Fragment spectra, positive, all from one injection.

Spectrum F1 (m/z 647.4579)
strong (>30%): 647.4584 [C42H64O3P+ (precursor)]
medium (5-30%): 441.2931 347.1758 [C20H28O3P+] 591.4061 442.2955 291.1157 [C23H15+]
weak (<5%): 592.3975 292.1211 [C16H21O3P+•] 645.5336 443.2931 263.1782 [C20H23+] 189.1603 217.1174 348.1798 404.2320 348.2829 239.1710 479.4960 403.2531 197.1243 441.3566 644.4670 287.2344 543.4317 624.9901 423.2405 167.9890 288.1532
[M+H]+ of C42H63O3P; a weak lead is Irgafos 168, CC(C)(C)c1ccc(OP(Oc2ccc(C(C)(C)C)cc2C(C)(C)C)Oc2ccc(C(C)(C)C)cc2C(C)(C)C)c(C(C)(C)C)c1 or something close to it. Class: Benzene and substituted derivatives. A better scan would help confirm this. tR 10.9 min.
Chance of each structure for C42H63O3P [M+H]+: Irgafos 168, CC(C)(C)c1ccc(OP(Oc2ccc(C(C)(C)C)cc2C(C)(C)C)Oc2ccc(C(C)(C)C)cc2C(C)(C)C)c(C(C)(C)C)c1 35%; tris(2,6-ditert-butylphenyl) phosphite, CC(C)(C)c1cccc(C(C)(C)C)c1OP(Oc1c(C(C)(C)C)cccc1C(C)(C)C)Oc1c(C(C)(C)C)cccc1C(C)(C)C 3%; none of these 62%

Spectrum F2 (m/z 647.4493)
strong (>30%): 647.4489 [C36H64NaO8+ (precursor)]
medium (5-30%): 213.0753 [C10H13O5+] 535.3217 [C28H48NaO8+ (loss of C8H16)] 211.0598 [C10H11O5+] 587.4269 [C34H60NaO6+ (loss of C2H4O2)] 475.3002 474.2935 [C26H43NaO6+•] 589.4408 [C34H62NaO6+ (loss of C2H2O2)] 588.4316 363.1779 [C18H28NaO6+] 537.3391 391.2854 [C24H39O4+] 423.1979 [C20H32NaO8+] 536.3278
weak (<5%): 214.0795 195.0670 476.3016 193.0536 477.3211 [C28H45O6+ (loss of C8H19NaO2)] 644.4811 305.1655 590.4536 212.0618 304.1508 645.4896 231.0905 538.3390 311.0713
Likely formula C36H64O8 ([M+Na]+, ion C36H64NaO8+). tR 10.4 min.

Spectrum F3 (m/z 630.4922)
strong (>30%): 241.0699 [C11H13O6+] 223.0605 [C11H11O5+] 221.0439 [C11H9O5+]
medium (5-30%): 195.0654 [C10H11O4+] 239.0525 521.3062 242.0744 259.0790 197.0778 193.0473 198.0830 297.1321 [C15H21O6+] 211.0601 [C10H11O5+] 222.0486 213.0757 [C10H13O5+]
weak (<5%): 196.0720 179.0302 169.0491 [C8H9O4+] 355.0697 285.0054 214.0730 240.0652 295.1153
Best ion formula, uncertain: C35H68NO8+. A better scan would help confirm this. tR 10.2 min.

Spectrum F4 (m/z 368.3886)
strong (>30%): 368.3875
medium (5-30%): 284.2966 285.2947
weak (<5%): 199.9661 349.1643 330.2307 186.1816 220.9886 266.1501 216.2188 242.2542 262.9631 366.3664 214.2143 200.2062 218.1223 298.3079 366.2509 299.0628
Best ion formula, uncertain: C24H50NO+. tR 10.4 min.

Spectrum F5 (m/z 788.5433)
strong (>30%): 575.5024 [C37H67O4+] 576.5078 184.0726 [C5H15NO4P+]
medium (5-30%): 786.5719 786.0417 785.5389 577.5101
weak (<5%): 786.4994 785.5846 785.4969 378.2989 [C23H40NO3+] 578.5023 246.2522 263.2609 585.2722 727.4811
Likely the lipid PS 36:2 (C42H78NO10P, [M+H]+). tR 11.2 min.

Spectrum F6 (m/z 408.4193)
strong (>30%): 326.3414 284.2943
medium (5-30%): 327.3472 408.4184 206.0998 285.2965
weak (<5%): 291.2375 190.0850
Ranked ion formulas (unconfirmed): C27H54NO+ 0.20. tR 10.5 min.

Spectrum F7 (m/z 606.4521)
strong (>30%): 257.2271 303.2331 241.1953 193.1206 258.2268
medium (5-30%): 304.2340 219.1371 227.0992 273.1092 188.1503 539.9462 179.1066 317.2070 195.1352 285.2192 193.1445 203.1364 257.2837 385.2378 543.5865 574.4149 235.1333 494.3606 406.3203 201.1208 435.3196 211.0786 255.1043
Best ion formula, uncertain: C39H60NO4+. A better scan would help confirm this. tR 10.2 min.

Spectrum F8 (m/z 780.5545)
strong (>30%): 184.0741 [C5H15NO4P+]
medium (5-30%): 597.4803 290.1418 244.1345 336.1520 721.4821 [C41H70O8P+ (loss of C3H9N)] 672.4319 778.5499 337.1429 [C21H21O4+] 598.5063 390.1875 502.3390 722.4830 575.4990 245.1350 297.0944 181.0909 283.2731 193.1175 316.1150 [C10H23NO8P+]
weak (<5%): 277.2127 459.2724 309.1629 [C24H21+] 576.4919 246.1449 239.2393 713.5682 205.0845
Likely formula C44H78NO8P ([M+H]+, ion C44H79NO8P+). tR 11.1 min.

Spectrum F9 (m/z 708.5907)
strong (>30%): 377.3205 [C28H41+]
medium (5-30%): 706.5261 378.3221 251.1762 594.4024 464.2653 483.2747 691.4778 279.2079 565.3327 212.1496 595.3981 393.3166 [C28H41O+]
weak (<5%): 705.5037 561.4036 217.1583 [C15H21O+] 269.0085 363.1805 228.1852 317.2094 [C20H29O3+] 233.2382 278.2161 508.7869 446.2576 225.0739 482.2846 569.4379 327.2610
Likely formula C46H74O4 ([M+NH4]+, ion C46H78NO4+). Class: Steroids and steroid derivatives. A better scan would help confirm this. tR 10.4 min.

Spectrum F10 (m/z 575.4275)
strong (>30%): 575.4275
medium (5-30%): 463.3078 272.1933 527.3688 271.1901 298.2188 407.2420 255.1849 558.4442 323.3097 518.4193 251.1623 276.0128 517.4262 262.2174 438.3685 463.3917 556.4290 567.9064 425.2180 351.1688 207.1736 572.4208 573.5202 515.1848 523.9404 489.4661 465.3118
Best ion formula, uncertain: C33H60NaO6+. A better scan would help confirm this. tR 10.7 min.

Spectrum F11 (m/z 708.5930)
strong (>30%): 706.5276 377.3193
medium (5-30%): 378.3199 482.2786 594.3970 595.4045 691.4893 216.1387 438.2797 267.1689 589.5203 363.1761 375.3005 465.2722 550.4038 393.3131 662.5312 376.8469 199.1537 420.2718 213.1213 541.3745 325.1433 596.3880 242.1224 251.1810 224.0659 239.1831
The ion is C46H78NO4+. A better scan would help confirm this. Some main peaks are unassigned, so the spectrum may be mixed. tR 10.4 min.

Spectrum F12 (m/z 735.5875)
strong (>30%): 391.2568 521.3950 [C30H53N2O5+]
medium (5-30%): 735.5860 [C43H79N2O7+ (precursor)] 409.2746 392.2621 651.5254 279.1320 624.4698 [C35H64N2O7+•] 297.1435 [C14H21N2O5+] 732.4102 410.2696 652.5277 [C42H70NO4+ (loss of CH9NO3)] 623.4583 393.2642 493.3976 [C29H53N2O4+] 522.3992 363.2659 539.4057 [C30H55N2O6+ (loss of C13H24O)] 381.2869 493.3371
weak (<5%): 523.4111 [C30H55N2O5+] 733.4210 280.1182 [C14H18NO5+] 281.1278 [C17H17N2O2+] 251.1521 494.3939 411.2745 233.1279
Best ion formula, uncertain: C43H79N2O7+. tR 10.8 min.

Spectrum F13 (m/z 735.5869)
strong (>30%): 391.2613 [C27H35O2+] 521.3938 [C30H53N2O5+]
medium (5-30%): 623.4602 [C35H63N2O7+ (loss of C8H16)] 522.4058 392.2598 [C26H34NO2+] 409.2684 [C22H37N2O5+] 735.5854 [C43H79N2O7+ (precursor)] 624.4679 [C35H64N2O7+•] 651.5452 [C42H71N2O3+ (loss of CH8O4)] 279.1317 511.3299 364.2672 [C18H38NO6+] 393.2617 [C23H37O5+] 539.3966 523.3956 540.4066 220.1313 732.4454 652.5341 252.1268 732.4162 454.2232 493.4042 305.1259 363.2570 625.4861 733.4093 391.4419
Best ion formula, uncertain: C43H79N2O7+. tR 10.7 min.

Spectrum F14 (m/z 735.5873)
strong (>30%): 391.2573 [C22H35N2O4+] 521.3939 [C30H53N2O5+] 409.2687 [C22H37N2O5+]
medium (5-30%): 651.5268 735.5905 [C43H79N2O7+ (precursor)] 522.3939 392.2624 257.2271 [C19H29+] 497.2741 539.4039 [C30H55N2O6+ (loss of C13H24O)] 410.2684 279.1325 [C14H19N2O4+] 493.4019 [C29H53N2O4+] 652.5249 733.4539 329.2414 258.2309 427.2807 [C22H39N2O6+] 499.2857 295.1719 599.5196 540.4122
weak (<5%): 494.3983 498.2769 336.2724 233.1306 577.4575 296.1806
Best ion formula, uncertain: C43H79N2O7+. tR 11.0 min.

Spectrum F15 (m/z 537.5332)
strong (>30%): 282.2793 [C18H36NO+]
medium (5-30%): 283.2813 281.2930 299.3066 [C18H39N2O+]
[M+H]+ of C34H68N2O2; a weak lead is N-[2-(hexadecanoylamino)ethyl]hexadecanamide, CCCCCCCCCCCCCCCC(=O)NCCNC(=O)CCCCCCCCCCCCCCC or something close to it. A better scan would help confirm this. tR 11.4 min.
Chance of each structure for C34H68N2O2 [M+H]+: N-[2-(hexadecanoylamino)ethyl]hexadecanamide, CCCCCCCCCCCCCCCC(=O)NCCNC(=O)CCCCCCCCCCCCCCC 57%; none of these 43%

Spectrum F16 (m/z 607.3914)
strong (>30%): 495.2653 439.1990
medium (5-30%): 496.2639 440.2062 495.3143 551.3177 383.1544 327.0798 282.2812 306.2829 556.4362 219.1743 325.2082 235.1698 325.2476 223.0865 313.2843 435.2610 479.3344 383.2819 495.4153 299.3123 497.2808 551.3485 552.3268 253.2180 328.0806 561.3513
Best ion formula, uncertain: C38H56O4P+. A better scan would help confirm this. tR 10.6 min.

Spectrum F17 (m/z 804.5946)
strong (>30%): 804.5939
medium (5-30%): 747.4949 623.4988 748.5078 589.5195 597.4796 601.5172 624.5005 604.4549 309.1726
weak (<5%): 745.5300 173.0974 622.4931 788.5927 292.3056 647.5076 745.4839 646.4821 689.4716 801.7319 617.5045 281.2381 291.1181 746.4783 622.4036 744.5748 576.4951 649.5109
Mass differences fit C2H4O2 to 744.5748, C8H13NO5 to 601.5172. tR 11.3 min.

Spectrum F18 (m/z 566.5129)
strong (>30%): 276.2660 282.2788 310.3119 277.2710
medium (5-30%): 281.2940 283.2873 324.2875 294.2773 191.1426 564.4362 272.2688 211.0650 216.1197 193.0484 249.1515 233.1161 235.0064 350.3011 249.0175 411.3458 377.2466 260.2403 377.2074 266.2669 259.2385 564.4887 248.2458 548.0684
Best ion formula, uncertain: C35H68NO4+. tR 10.4 min.

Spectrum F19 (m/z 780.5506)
strong (>30%): 184.0705 721.4732 597.4860
medium (5-30%): 598.4944 780.5588 [C42H80NNaO8P+ (precursor)] 722.4750 [C38H70NNaO8P+ (loss of C4H10)] 538.9541 609.3952 223.0638 778.5809 607.3730 [C32H57NaO7P+ (loss of C10H23NO)] 495.2661 537.9705 300.0714 577.5243 307.2642 [C20H35O2+] 185.0806 [C9H13O4+] 693.9733 536.9690 599.5001 239.0896 [C10H16NaO5+] 408.7729 184.1223 524.3135 610.5275 [C35H74NNaO3P+ (loss of C7H6O5)] 337.1597 595.4669 666.4339
Best ion formula, uncertain: C42H80NNaO8P+. Class: Glycerophospholipids. tR 11.4 min.

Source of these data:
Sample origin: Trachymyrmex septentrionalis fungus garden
Instrument: maXis
Method: C18 reversed phase, ESI, maXis Q-TOF
Material: fungus garden
Extract: dichloromethane/methanol
Dataset: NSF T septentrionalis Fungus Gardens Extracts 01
